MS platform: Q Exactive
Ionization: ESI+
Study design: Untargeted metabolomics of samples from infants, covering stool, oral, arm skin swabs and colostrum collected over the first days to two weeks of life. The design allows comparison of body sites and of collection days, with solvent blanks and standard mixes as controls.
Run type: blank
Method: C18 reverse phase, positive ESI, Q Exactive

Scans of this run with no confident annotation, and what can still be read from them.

{"SpectrumId": "S1", "Precursor": 343.1893, "Charge": "1+", "RtS": 193, "peaks": [[163.0756,100,"C10H11O2+"],[105.0336,71,"C7H5O+"],[89.0599,25,"C4H9O2+"],[133.0858,14,"C6H13O3+"],[164.0788,11],[87.0442,5,"C4H7O2+"],[327.2008,5],[243.0993,5,"C10H15N2O5+"],[57.0704,5,"C4H9+"],[106.0368,4],[177.1118,2],[98.9843,2]]}
-> Best ion formula, uncertain: C16H27N2O6+. A better scan would help confirm this.

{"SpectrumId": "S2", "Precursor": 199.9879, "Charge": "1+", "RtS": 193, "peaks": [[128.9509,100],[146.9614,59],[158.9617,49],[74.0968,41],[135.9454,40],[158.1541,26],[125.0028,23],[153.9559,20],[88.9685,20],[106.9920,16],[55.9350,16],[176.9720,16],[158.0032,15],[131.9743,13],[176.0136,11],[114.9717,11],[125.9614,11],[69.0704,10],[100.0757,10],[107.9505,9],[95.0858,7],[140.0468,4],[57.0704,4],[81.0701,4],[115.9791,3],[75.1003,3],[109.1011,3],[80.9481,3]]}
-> Likely iron adduct ion: FeC5H8N2O3+.

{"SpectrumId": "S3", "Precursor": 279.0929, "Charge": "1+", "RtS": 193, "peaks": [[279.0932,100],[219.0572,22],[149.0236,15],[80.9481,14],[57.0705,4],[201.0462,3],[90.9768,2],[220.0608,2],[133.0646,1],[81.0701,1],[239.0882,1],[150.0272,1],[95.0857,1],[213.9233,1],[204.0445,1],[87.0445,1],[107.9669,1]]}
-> Ion formula C18H16OP+; adduct and structure open.

{"SpectrumId": "S4", "Precursor": 239.1493, "Charge": "1+", "RtS": 193, "peaks": [[89.0599,100,"C4H9O2+"],[105.0337,51,"C7H5O+"],[163.0756,48],[133.0860,35,"C6H13O3+"],[73.0288,25,"C3H5O2+"],[59.0497,24,"C3H7O+"],[195.1227,20,"C8H19O5+ (C2H4O lost)"],[87.0443,8,"C4H7O2+"],[239.1490,5,"C10H23O6+ (precursor)"],[69.0702,5,"C5H9+"],[164.0795,5],[149.0598,5],[90.0631,3],[106.0372,3],[90.9769,2]]}
-> Likely pentaethylene glycol, OCCOCCOCCOCCOCCO or a close isomer (C10H22O6, [M+H]+).
Possible structures for C10H22O6 [M+H]+ (probability): pentaethylene glycol, OCCOCCOCCOCCOCCO 0.45; something else 0.55

{"SpectrumId": "S5", "Precursor": 255.1595, "Charge": "1+", "RtS": 194, "peaks": [[195.1381,100,"C12H19O2+ (C2H4O2 lost)"],[109.1013,21,"C8H13+"],[57.0704,15,"C4H9+"],[196.1414,13],[236.2378,11],[139.0755,10,"C8H11O2+"],[87.0443,10,"C4H7O2+"],[151.1484,10,"C11H19+"],[149.1325,10,"C11H17+"],[255.1603,10,"C14H23O4+ (precursor)"],[95.0856,9,"C7H11+"],[89.0600,8],[167.1432,8,"C11H19O+ (C3H4O3 lost)"],[137.0961,7,"C9H13O+"],[133.0860,6],[239.1495,5],[232.9270,5],[191.1427,5,"C13H19O+ (CH2O2 + H2O lost)"],[193.1588,4],[123.0554,4],[83.0857,4],[125.0961,4],[69.0702,4],[71.0495,4],[85.0651,3],[81.0701,3],[175.1484,3],[107.0856,3]]}
-> C14H23O4+; most likely C14H22O4 as [M+H]+. No structure assigned.

{"SpectrumId": "S6", "Precursor": 297.1327, "Charge": "1+", "RtS": 194, "peaks": [[133.0650,100,"C9H9O+"],[232.9284,53],[87.0443,40,"C4H7O2+"],[195.1383,38,"C12H19O2+"],[250.9382,29],[134.0683,14],[255.1588,11],[204.9337,9],[196.1416,8],[95.0856,7,"C7H11+"],[109.1013,7,"C8H13+"],[84.9597,7],[175.0966,4,"C8H15O4+"],[214.9178,4],[57.0704,4],[176.9393,3],[81.0703,3],[186.9236,3],[123.0811,3],[149.1326,3],[59.0498,3],[111.0438,2],[139.0756,2],[167.1438,2],[89.0595,2],[131.0709,2],[105.0701,2],[153.0906,2]]}
-> C15H21O6+; most likely C15H20O6 as [M+H]+. No structure assigned. A better scan would help confirm this.

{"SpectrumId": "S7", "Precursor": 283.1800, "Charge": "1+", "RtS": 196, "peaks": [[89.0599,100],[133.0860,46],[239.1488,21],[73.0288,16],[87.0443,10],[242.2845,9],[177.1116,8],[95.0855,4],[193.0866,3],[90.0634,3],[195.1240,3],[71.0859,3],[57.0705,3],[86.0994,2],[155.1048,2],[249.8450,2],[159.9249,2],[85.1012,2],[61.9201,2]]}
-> Fragments with one fitting formula: 89.0599 C4H9O2+, 73.0288 C3H5O2+. No confident formula. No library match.

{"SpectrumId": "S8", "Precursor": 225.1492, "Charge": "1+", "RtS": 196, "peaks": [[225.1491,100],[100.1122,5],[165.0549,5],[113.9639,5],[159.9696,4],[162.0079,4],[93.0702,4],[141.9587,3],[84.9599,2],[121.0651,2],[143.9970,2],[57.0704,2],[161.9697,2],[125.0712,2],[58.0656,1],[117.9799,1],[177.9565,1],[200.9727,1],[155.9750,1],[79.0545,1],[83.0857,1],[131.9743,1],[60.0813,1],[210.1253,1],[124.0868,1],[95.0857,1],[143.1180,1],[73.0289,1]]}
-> Ion formula C13H21O3+; adduct and structure open. A better scan would help confirm this.

{"SpectrumId": "S9", "Precursor": 585.3395, "Charge": "1+", "RtS": 196, "peaks": [[216.1236,100,"C10H18NO4+"],[123.1170,29,"C9H15+"],[159.0653,25,"C7H11O4+"],[202.1076,19,"C9H16NO4+"],[371.2189,17,"C18H31N2O6+"],[585.3362,13,"C29H49N2O10+ (precursor)"],[81.0702,7,"C6H9+"],[84.0809,7,"C5H10N+"],[217.1260,6],[84.0447,6,"C4H6NO+"],[102.0916,5,"C5H12NO+"],[115.0391,4],[64.9779,4],[176.0913,4],[324.2186,4],[532.0692,4],[124.1202,3],[99.0440,3],[89.0557,3],[219.1425,3],[59.0496,2],[95.0423,2]]}
-> Best ion formula, uncertain: C29H49N2O10+.

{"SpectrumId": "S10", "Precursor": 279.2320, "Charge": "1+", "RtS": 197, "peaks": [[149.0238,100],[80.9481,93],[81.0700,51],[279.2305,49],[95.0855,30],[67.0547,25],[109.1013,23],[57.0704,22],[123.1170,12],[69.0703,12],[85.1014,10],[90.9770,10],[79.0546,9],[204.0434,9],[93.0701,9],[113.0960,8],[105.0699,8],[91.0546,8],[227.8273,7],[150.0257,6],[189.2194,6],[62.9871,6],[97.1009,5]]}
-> Ion formula C18H31O2+; adduct and structure open.

{"SpectrumId": "S11", "Precursor": 297.2422, "Charge": "1+", "RtS": 197, "peaks": [[232.9289,100],[87.0443,81,"C4H7O2+"],[250.9391,49],[279.2327,45,"C18H31O2+ (H2O lost)"],[81.0701,37,"C6H9+"],[95.0855,35,"C7H11+"],[195.1387,30,"C12H19O2+"],[109.1013,24,"C8H13+"],[84.9600,23],[121.1013,19,"C9H13+"],[113.0963,18,"C7H13O+"],[57.0705,18,"C4H9+"],[67.0546,16,"C5H7+"],[69.0703,16,"C5H9+"],[214.9181,15],[133.0646,14,"C9H9O+"],[83.0858,14,"C6H11+"],[261.2220,8,"C18H29O+ (2 H2O lost)"],[175.0964,8],[93.0696,8,"C7H9+"],[123.1170,7,"C9H15+"],[107.0856,7,"C8H11+"],[158.9279,7],[59.0497,7,"C3H7O+"],[255.1584,7],[97.1012,6,"C7H13+"],[85.1017,6,"C6H13+"],[135.1170,6,"C10H15+"]]}
-> C18H33O3+; most likely C18H32O3 as [M+H]+. No structure assigned.

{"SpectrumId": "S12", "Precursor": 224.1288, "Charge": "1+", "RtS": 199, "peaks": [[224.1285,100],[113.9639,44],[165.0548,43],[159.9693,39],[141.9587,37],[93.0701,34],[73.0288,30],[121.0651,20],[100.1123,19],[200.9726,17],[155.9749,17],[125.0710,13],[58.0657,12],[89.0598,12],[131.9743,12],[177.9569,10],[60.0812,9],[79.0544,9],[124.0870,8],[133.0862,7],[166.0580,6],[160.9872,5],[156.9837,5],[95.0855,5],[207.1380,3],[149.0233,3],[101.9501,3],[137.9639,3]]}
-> Best ion formula, uncertain: C12H18NO3+.

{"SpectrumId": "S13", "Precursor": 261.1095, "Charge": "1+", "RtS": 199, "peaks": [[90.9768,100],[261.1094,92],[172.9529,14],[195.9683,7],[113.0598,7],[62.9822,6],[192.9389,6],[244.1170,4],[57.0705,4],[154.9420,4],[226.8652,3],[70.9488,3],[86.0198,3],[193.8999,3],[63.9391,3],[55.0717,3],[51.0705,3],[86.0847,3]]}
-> Reads as inorganic or metal-containing ion.

{"SpectrumId": "S14", "Precursor": 343.1548, "Charge": "1+", "RtS": 201, "peaks": [[163.0757,100,"C10H11O2+"],[105.0337,66,"C7H5O+"],[89.0599,20],[133.0864,14],[164.0791,12],[327.2006,8],[87.0443,6,"C4H7O2+"],[106.0372,4],[240.2324,4]]}
-> [M+H]+ of C20H22O5; best candidate, uncertain: Di(propylene glycol) dibenzoate, CC(COCC(C)OC(=O)c1ccccc1)OC(=O)c1ccccc1. Likely class: Benzene and substituted derivatives.
Possible structures for C20H22O5 [M+H]+ (probability): Di(propylene glycol) dibenzoate, CC(COCC(C)OC(=O)c1ccccc1)OC(=O)c1ccccc1 0.59; 2-(2-benzoyloxypropoxy)propyl benzoate, CC(COC(=O)c1ccccc1)OCC(C)OC(=O)c1ccccc1 0.11; 3-(3-benzoyloxypropoxy)propyl benzoate, O=C(OCCCOCCCOC(=O)c1ccccc1)c1ccccc1 0.10; 2-(1-benzoyloxypropan-2-yloxy)propyl benzoate, CC(COC(=O)c1ccccc1)OC(C)COC(=O)c1ccccc1 0.09; something else 0.11

{"SpectrumId": "S15", "Precursor": 429.1917, "Charge": "1+", "RtS": 202, "peaks": [[133.0650,100,"C9H9O+"],[119.0857,27,"C9H11+"],[134.0684,11],[81.0339,8,"C5H5O+"],[69.0340,6,"C4H5O+"],[387.1835,5,"C22H27O6+ (C2H2O lost)"],[129.0548,4],[147.0650,4],[111.0441,2]]}
-> Best ion formula, uncertain: C24H29O7+.

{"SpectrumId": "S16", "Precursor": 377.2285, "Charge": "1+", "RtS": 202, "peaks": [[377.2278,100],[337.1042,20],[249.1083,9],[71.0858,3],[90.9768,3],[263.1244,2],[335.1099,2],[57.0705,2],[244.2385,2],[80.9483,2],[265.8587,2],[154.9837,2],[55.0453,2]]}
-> Best ion formula, uncertain: C20H34NaO5+. A better scan would help confirm this.

{"SpectrumId": "S17", "Precursor": 462.3588, "Charge": "1+", "RtS": 203, "peaks": [[462.3587,100,"C28H48NO4+ (precursor)"],[362.2697,45,"C22H36NO3+"],[219.1748,27,"C15H23O+"],[133.0650,24,"C9H9O+"],[377.2262,11],[266.1748,9,"C15H24NO3+"],[363.2726,9],[102.0915,8,"C5H12NO+"],[147.0827,5],[419.8631,5],[71.0190,5],[73.0249,5],[58.9787,5]]}
-> C28H48NO4+; most likely C28H47NO4 as [M+H]+. No structure assigned.
Possible structures for C28H47NO4 [M+H]+ (probability): CCCCc1cc(CCC(=O)OCCN2C(C)(C)CC(O)CC2(C)C)cc(CCCC)c1O 0.21; CC(C)(C)c1cc(CCC(=O)OCCN2C(C)(C)CC(O)CC2(C)C)cc(C(C)(C)C)c1O (in silico) 0.09; CC(C)(C)c1cc(CCC(=O)OC2CC(C)(C)N(CCO)C(C)(C)C2)cc(C(C)(C)C)c1O 0.08; something else 0.62

{"SpectrumId": "S18", "Precursor": 333.2637, "Charge": "1+", "RtS": 203, "peaks": [[279.2317,100,"C18H31O2+ (3 H2O lost)"],[81.0702,68,"C6H9+"],[95.0857,57,"C7H11+"],[149.0600,57],[67.0547,47,"C5H7+"],[109.1013,43,"C8H13+"],[57.0704,40,"C4H9+"],[113.0962,35,"C7H13O+"],[85.1014,29,"C6H13+"],[135.1169,27,"C10H15+"],[127.1119,25,"C8H15O+"],[280.2350,23],[121.1014,23,"C9H13+"],[123.1169,22,"C9H15+"],[187.1332,20,"C10H19O3+"],[133.1013,20,"C10H13+"],[69.0703,18,"C5H9+"],[85.0650,18,"C5H9O+"],[93.0700,16,"C7H9+"],[107.0856,15,"C8H11+"],[147.1170,15,"C11H15+"],[261.2212,14,"C18H29O+ (H8O4 lost)"],[139.1118,14,"C9H15O+"],[83.0857,13,"C6H11+"],[149.1327,13,"C11H17+"],[153.1276,12,"C10H17O+"],[183.1380,12,"C11H19O2+"],[169.1225,12,"C10H17O2+"]]}
-> Tentatively 9,10,11-trihydroxyoctadecanoic acid, CCCCCCCC(O)C(O)C(O)CCCCCCCC(=O)O or a related isomer (C18H36O5, [M+H]+). Likely class: Fatty Acyls.
Possible structures for C18H36O5 [M+H]+ (probability): 9,10,11-trihydroxyoctadecanoic acid, CCCCCCCC(O)C(O)C(O)CCCCCCCC(=O)O 0.12; Isophloionolic acid, O=C(O)CCCCCCCC(O)C(O)CCCCCCCCO 0.05; 9,10,12-trihydroxyoctadecanoic acid, CCCCCCC(O)CC(O)C(O)CCCCCCCC(=O)O 0.03; something else 0.80

{"SpectrumId": "S19", "Precursor": 310.2354, "Charge": "1+", "RtS": 205, "peaks": [[310.2350,100,"C16H33NNaO3+ (precursor)"],[89.0599,16],[73.0288,13,"C3H5O2+"],[133.0649,7],[59.0496,7,"C3H7O+"],[80.9480,4],[133.0860,4],[87.0440,2,"C4H7O2+"],[107.0851,2,"C8H11+"],[246.9087,2],[283.1740,2],[275.2019,2],[234.9888,2],[189.0725,2],[81.0698,2,"C6H9+"]]}
-> Best ion formula, uncertain: C16H33NNaO3+. Another ion of the same compound would help confirm this.
